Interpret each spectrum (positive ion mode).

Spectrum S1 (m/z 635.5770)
635.579 8 precursor
601.521 6
601.480 9
407.363 26
379.299 5 C27H39O+
340.328 6
339.327 11 C22H43O2+
217.194 31
215.178 10
205.195 5 C15H25+
203.180 14 C15H23+
201.163 6 C15H21+
191.179 45 C14H23+
189.163 25 C14H21+
187.146 5
161.134 11
149.026 6
147.116 9
137.133 6 C10H17+
135.116 20
123.119 5
121.103 9
119.086 6 C9H11+
110.108 5
109.102 100 C8H13+
107.085 6 C8H11+
95.085 9 C7H11+
Result: Ion C44H75O2+, likely [M+H]+ of C44H74O2; structure open. Likely class: Prenol lipids. (p = 0.77). Eluted at 1179 s.

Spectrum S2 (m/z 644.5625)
400.329 20
399.325 100 C27H43O2+
247.169 4 C16H23O2+
209.153 22 C13H21O2+
207.138 7 C13H19O2+
205.194 6 C15H25+
203.179 5 C15H23+
195.137 7
192.181 6
191.179 66 C14H23+
149.130 4
135.117 4
109.101 4 C8H13+
95.086 9 C7H11+
Result: Ion C41H74NO4+, likely [M+NH4]+ of C41H70O4; structure open. (p = 0.82). Eluted at 1190 s.

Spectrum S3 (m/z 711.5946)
693.583 11 C46H77O4+ loss of H2O
677.585 8
455.350 22 C30H47O3+
439.368 10
438.347 21
437.342 100 C30H45O2+
425.378 10 C30H49O+
423.364 18 C30H47O+
421.349 16
419.332 8
409.387 9
409.352 11
271.224 28
265.176 10
251.202 10 C16H27O2+
215.178 9
205.197 11
205.157 10
203.179 24 C15H23+
201.163 12 C15H21+
189.164 12 C14H21+
161.131 10
149.131 11
147.118 9
135.114 8
121.101 8
109.102 17 C8H13+
95.089 9
Result: Tentative composition C46H79O5+. (p = 0.86). Eluted at 1178 s.

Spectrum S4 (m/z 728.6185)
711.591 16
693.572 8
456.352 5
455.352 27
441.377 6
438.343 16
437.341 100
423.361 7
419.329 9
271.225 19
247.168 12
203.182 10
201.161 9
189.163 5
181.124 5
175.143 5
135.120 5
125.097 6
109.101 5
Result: Ion C46H82NO5+, likely [M+NH4]+ of C46H78O5; structure open. Much of the strong signal is not assigned to this ion. Eluted at 1175 s.

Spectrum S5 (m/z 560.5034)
543.472 14 C34H64NaO3+ loss of NH3
525.470 12
288.241 16
287.238 100 C20H31O+
270.230 7
269.227 67 C20H29+
257.247 4 C16H33O2+
215.180 5 C16H23+
201.161 6
175.150 8
161.132 7
127.113 4 C8H15O+
125.095 4
109.097 5
Result: Tentative composition C34H67NNaO3+. Another ion of the same compound would help confirm this. (p = 0.65). Eluted at 1198 s.

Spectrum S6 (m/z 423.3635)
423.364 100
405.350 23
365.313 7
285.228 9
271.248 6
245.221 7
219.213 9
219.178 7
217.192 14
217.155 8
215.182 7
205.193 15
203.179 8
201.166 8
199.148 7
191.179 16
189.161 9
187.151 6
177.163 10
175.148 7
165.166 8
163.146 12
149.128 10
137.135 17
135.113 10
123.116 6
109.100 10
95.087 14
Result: Tentative composition C30H47O+. Eluted at 1181 s.

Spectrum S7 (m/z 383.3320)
383.331 100 precursor
366.316 8
365.364 7
365.318 25 C27H41+ loss of H2O
245.190 4 C17H25O+ loss of C10H18
233.192 5
227.178 5 C17H23+ loss of C10H20O
217.197 5
215.178 10 C16H23+ loss of C11H20O
205.191 8
203.181 13
193.160 10
191.179 50 C14H23+ loss of C13H20O
189.165 12
176.152 5
175.147 28
163.154 5
161.131 19
149.133 15
147.119 12
135.118 9
133.100 6
123.113 4
121.102 6
119.087 15
109.099 6
105.071 6
85.065 8 C5H9O+
Result: Tentative composition C27H43O+. May be an in-source fragment. (p = 0.52). Eluted at 1177 s.

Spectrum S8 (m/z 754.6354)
704.606 7
703.602 25
424.364 17
423.362 100 C30H47O+
421.344 19 C30H45O+
405.352 5 C30H45+
339.268 6 C24H35O+
329.283 7 C23H37O+
327.268 40 C23H35O+
313.251 8 C22H33O+
297.242 4 C18H33O3+
219.175 12 C15H23O+
217.194 23 C16H25+
215.179 4 C16H23+
207.173 5
205.196 6 C15H25+
205.159 17 C14H21O+
203.180 17 C15H23+
201.165 6
189.165 8 C14H21+
177.164 5 C13H21+
175.145 4
163.148 8
149.133 5
147.117 5
137.130 4
121.102 9
109.100 11 C8H13+
Result: Ion C48H84NO5+, likely [M+NH4]+ of C48H80O5; structure open. (p = 0.82). Eluted at 1199 s.

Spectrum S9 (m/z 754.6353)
754.639 6 precursor
719.592 5
704.607 6
703.600 18
424.369 18 C30H48O+•
423.361 100 C30H47O+
421.349 15 C30H45O+
405.354 8
329.284 4 C23H37O+
327.268 18 C23H35O+
313.258 4
297.242 8 C18H33O3+
219.213 7
219.174 13 C15H23O+
217.196 12 C16H25+
205.197 10
205.159 12 C14H21O+
203.180 13 C15H23+
189.165 6
177.166 6
175.139 6
163.147 4
149.132 6
135.116 4
123.118 7
121.104 5
109.102 11 C8H13+
95.084 7
Result: Ion C48H84NO5+, likely [M+NH4]+ of C48H80O5; structure open. (p = 0.83). Eluted at 1195 s.

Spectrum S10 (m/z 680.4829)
664.459 30
663.455 100 C42H64O4P+ loss of NH3
608.394 9
607.392 29 C38H56O4P+ loss of C4H11N
551.326 8 C34H48O4P+ loss of C8H19N
Result: Likely Tris(2,4-di-tert-butylphenyl)phosphate, CC(C)(C)c1ccc(OP(=O)(Oc2ccc(C(C)(C)C)cc2C(C)(C)C)Oc2ccc(C(C)(C)C)cc2C(C)(C)C)c(C(C)(C)C)c1 (C42H63O4P, [M+NH4]+). Likely class: Organic phosphoric acids and derivatives. A better scan would help confirm this. (p = 0.74). Eluted at 1173 s.
Ranked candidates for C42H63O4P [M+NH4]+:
Tris(2,4-di-tert-butylphenyl)phosphate, CC(C)(C)c1ccc(OP(=O)(Oc2ccc(C(C)(C)C)cc2C(C)(C)C)Oc2ccc(C(C)(C)C)cc2C(C)(C)C)c(C(C)(C)C)c1: 0.74
none of these: 0.26

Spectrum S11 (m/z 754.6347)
754.636 9 precursor
719.599 5 C48H79O4+ loss of H2O + NH3
703.601 11
425.376 10 C30H49O+
424.365 16
423.363 100 C30H47O+
421.344 13
405.349 11
395.373 5
329.278 6
315.263 6
313.245 8
297.239 6
295.233 8
219.211 8 C16H27+
219.176 6
217.199 7
205.198 11
205.159 7 C14H21O+
203.180 10 C15H23+
201.164 6 C15H21+
189.165 6
173.126 6
147.120 5
121.102 7
109.101 13 C8H13+
107.086 5 C8H11+
95.086 10 C7H11+
Result: Ion C48H84NO5+, likely [M+NH4]+ of C48H80O5; structure open. (p = 0.81). Eluted at 1193 s.

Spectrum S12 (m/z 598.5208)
410.387 17
409.383 100 C30H49+ loss of C9H19NO3
271.242 5 C20H31+
259.243 14 C19H31+
257.223 4
217.195 4 C16H25+
205.195 5 C15H25+
191.179 8 C14H23+
179.178 4
173.117 6 C9H17O3+
163.149 6
155.105 8
151.148 6 C11H19+
149.133 7
137.132 14 C10H17+
123.117 5
109.101 7 C8H13+
95.085 6 C7H11+
Result: Ion C39H68NO3+, likely [M+NH4]+ of C39H64O3; structure open. (p = 0.87). Eluted at 1188 s.

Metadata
Source given for the study: eudicotyledons
Acquired on: Maxis II q-TOF
Preparation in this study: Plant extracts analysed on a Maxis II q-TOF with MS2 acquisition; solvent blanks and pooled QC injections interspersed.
Title: Various plant parts
